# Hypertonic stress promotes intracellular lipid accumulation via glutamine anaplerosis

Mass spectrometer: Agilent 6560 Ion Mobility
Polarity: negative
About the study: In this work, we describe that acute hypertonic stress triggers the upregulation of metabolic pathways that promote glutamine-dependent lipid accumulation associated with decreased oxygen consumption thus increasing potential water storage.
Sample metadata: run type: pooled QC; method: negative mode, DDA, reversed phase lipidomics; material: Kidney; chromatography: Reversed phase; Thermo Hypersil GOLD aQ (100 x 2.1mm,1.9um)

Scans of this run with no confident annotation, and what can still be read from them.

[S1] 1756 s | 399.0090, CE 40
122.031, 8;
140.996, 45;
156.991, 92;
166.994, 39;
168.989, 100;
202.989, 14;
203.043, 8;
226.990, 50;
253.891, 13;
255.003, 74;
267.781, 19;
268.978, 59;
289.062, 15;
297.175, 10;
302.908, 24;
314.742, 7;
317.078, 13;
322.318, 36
Candidate ion formulas, none certain: C11H16N2O8PS2- (score 0.71, explains 65%). Top candidate: [M-H]- of C11H17N2O8PS2. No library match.

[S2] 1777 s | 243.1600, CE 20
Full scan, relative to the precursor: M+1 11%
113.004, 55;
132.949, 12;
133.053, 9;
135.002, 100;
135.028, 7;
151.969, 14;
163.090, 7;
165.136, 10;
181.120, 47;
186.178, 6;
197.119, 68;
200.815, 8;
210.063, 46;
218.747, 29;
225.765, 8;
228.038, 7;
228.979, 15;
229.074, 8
Ion formula probably C13H23O4-. Much of the strong signal is not assigned to this ion.

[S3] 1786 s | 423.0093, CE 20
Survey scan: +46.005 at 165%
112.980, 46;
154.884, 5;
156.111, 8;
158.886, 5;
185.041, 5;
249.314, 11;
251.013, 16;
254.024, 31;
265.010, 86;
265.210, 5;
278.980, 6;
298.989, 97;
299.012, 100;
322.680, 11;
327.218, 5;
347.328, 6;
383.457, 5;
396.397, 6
Candidate ion formulas, none certain: C17H13Cl2N4O3S- (score 0.10, explains 60%). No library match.

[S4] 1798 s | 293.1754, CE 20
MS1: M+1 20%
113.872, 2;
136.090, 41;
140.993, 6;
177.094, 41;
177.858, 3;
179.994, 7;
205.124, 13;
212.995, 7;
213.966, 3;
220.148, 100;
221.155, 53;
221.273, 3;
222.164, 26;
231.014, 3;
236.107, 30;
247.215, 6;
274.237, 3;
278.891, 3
Likely formula C17H26O4 ([M-H]-, ion C17H25O4-).
